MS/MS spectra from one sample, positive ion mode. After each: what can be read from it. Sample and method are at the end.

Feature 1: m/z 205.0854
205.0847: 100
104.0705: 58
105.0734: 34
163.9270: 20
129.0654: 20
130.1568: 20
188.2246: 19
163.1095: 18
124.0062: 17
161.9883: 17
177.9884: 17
Ion formula probably C12H13O3+. A better scan would help confirm this. It comes off at 1997 s.

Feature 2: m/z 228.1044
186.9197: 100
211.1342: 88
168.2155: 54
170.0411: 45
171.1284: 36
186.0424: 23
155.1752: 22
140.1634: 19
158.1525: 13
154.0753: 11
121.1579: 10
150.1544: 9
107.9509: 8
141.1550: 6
Ion formula probably C11H18NO2S+. A better scan would help confirm this. Much of the strong signal is not assigned to this ion. It comes off at 2002 s.

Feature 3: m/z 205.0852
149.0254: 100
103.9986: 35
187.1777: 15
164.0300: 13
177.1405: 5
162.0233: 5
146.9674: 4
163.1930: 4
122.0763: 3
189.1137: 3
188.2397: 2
Composition C12H13O3+; not identified further. A better scan would help confirm this. Much of the strong signal is not assigned to this ion. It comes off at 1913 s.

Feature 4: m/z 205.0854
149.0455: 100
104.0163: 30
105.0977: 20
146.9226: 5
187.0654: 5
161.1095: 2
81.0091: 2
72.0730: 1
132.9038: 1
Ion formula probably C12H13O3+. A better scan would help confirm this. Much of the strong signal is not assigned to this ion. It comes off at 1932 s.

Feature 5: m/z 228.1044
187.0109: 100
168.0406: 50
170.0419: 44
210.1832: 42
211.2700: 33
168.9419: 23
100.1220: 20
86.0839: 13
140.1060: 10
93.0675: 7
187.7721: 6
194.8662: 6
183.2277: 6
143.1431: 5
Ion formula probably C11H18NO2S+. A better scan would help confirm this. Much of the strong signal is not assigned to this ion. It comes off at 1983 s.

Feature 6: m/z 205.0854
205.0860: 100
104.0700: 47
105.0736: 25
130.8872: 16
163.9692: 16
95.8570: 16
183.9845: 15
Ion formula probably C12H13O3+. A better scan would help confirm this. It comes off at 1987 s.

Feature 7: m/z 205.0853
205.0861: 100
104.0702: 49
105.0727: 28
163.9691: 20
Ion formula probably C12H13O3+. A better scan would help confirm this. It comes off at 1968 s.

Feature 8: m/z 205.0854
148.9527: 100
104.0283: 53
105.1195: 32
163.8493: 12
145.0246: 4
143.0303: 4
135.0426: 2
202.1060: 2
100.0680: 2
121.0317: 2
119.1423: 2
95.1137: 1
Ion formula probably C12H13O3+. A better scan would help confirm this. Much of the strong signal is not assigned to this ion. It comes off at 1960 s.

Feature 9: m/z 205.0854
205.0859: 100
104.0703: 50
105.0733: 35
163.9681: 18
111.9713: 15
Ion formula probably C12H13O3+. A better scan would help confirm this. It comes off at 1940 s.

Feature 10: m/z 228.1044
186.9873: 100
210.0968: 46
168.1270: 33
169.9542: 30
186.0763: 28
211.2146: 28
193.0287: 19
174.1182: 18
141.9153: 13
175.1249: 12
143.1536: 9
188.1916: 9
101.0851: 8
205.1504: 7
Ion formula probably C11H18NO2S+. A better scan would help confirm this. Much of the strong signal is not assigned to this ion. It comes off at 1992 s.

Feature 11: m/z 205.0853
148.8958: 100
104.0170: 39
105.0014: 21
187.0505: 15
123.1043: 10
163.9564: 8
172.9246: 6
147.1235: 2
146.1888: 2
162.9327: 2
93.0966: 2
Ion formula probably C12H13O3+. A better scan would help confirm this. Much of the strong signal is not assigned to this ion. It comes off at 1951 s.

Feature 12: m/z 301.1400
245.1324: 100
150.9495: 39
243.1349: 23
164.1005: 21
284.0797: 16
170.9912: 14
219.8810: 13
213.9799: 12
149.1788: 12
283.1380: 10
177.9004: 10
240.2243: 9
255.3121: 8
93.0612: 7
Ion formula probably C16H22NaO4+. A better scan would help confirm this. It comes off at 1975 s.

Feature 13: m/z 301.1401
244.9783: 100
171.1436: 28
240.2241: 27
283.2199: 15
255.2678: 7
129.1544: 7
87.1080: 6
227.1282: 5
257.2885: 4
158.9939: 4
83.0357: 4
Ion formula probably C16H22NaO4+. A better scan would help confirm this. It comes off at 1928 s.

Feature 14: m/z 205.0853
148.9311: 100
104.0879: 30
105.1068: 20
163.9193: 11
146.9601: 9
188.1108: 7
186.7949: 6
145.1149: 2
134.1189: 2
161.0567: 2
Ion formula probably C12H13O3+. A better scan would help confirm this. Much of the strong signal is not assigned to this ion. It comes off at 1970 s.

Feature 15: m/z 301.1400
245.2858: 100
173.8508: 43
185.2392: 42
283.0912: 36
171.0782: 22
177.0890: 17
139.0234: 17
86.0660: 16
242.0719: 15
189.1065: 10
Ion formula probably C16H22NaO4+. A better scan would help confirm this. It comes off at 2003 s.

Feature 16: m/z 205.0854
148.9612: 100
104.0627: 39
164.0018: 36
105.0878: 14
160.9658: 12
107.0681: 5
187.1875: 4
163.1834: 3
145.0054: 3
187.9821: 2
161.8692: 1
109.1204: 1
Ion formula probably C12H13O3+. A better scan would help confirm this. Much of the strong signal is not assigned to this ion. It comes off at 1942 s.

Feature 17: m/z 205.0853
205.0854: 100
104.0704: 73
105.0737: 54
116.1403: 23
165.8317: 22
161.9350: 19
Ion formula probably C12H13O3+. A better scan would help confirm this. It comes off at 1950 s.

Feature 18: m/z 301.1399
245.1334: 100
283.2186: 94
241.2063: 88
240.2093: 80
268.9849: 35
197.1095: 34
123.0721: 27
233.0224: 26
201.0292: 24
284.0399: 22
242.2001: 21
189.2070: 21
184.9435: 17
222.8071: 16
Ion formula probably C16H22NaO4+. A better scan would help confirm this. It comes off at 1956 s.

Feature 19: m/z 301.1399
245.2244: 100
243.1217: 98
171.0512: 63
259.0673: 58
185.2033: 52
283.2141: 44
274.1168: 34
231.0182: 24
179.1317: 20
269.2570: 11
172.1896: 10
Ion formula probably C16H22NaO4+. A better scan would help confirm this. It comes off at 1918 s.

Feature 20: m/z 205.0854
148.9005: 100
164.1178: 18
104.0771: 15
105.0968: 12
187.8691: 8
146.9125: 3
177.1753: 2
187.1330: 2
Ion formula probably C12H13O3+. A better scan would help confirm this. Much of the strong signal is not assigned to this ion. It comes off at 1998 s.

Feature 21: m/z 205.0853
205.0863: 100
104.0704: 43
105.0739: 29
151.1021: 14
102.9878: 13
Ion formula probably C12H13O3+. A better scan would help confirm this. It comes off at 1978 s.

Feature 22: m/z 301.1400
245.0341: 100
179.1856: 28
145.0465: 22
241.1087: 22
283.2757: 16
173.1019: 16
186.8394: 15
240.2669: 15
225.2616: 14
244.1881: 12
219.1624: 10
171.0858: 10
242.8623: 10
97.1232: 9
Ion formula probably C16H22NaO4+. A better scan would help confirm this. It comes off at 1994 s.

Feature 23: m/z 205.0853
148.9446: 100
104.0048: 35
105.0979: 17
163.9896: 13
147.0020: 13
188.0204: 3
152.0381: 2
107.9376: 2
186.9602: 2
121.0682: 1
Ion formula probably C12H13O3+. A better scan would help confirm this. Much of the strong signal is not assigned to this ion. It comes off at 1979 s.

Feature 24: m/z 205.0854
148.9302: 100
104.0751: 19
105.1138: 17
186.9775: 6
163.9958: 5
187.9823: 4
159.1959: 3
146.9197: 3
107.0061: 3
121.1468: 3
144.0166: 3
Composition C12H13O3+; not identified further. A better scan would help confirm this. Much of the strong signal is not assigned to this ion. It comes off at 1923 s.

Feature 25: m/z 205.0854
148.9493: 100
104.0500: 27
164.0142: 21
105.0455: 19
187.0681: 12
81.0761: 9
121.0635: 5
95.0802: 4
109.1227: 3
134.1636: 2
Ion formula probably C12H13O3+. A better scan would help confirm this. Much of the strong signal is not assigned to this ion. It comes off at 1988 s.

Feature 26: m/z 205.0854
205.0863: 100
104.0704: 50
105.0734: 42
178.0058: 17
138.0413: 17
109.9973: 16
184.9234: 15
Ion formula probably C12H13O3+. A better scan would help confirm this. It comes off at 1931 s.

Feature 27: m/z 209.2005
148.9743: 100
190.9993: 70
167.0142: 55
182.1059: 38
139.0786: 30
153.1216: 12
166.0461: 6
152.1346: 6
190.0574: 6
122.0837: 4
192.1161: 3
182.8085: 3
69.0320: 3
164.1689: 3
Likely siloxane background ion. A better scan would help confirm this. It comes off at 1968 s.

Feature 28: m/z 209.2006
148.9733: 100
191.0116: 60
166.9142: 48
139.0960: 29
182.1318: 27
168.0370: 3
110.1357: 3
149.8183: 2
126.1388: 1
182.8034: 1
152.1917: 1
Likely siloxane background ion. A better scan would help confirm this. It comes off at 1958 s.

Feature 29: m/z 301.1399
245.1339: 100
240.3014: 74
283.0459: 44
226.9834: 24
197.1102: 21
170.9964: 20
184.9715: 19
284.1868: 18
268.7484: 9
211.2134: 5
Ion formula probably C16H22NaO4+. A better scan would help confirm this. It comes off at 1984 s.

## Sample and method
Organism: Homo sapiens
MS platform: LTQ Velos ETD
Preparation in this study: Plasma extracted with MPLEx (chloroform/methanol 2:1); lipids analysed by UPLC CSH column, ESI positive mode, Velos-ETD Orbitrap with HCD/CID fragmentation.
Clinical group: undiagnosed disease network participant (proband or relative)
Material: blood plasma
Method: LC-MS/MS lipidomics, positive mode
Project: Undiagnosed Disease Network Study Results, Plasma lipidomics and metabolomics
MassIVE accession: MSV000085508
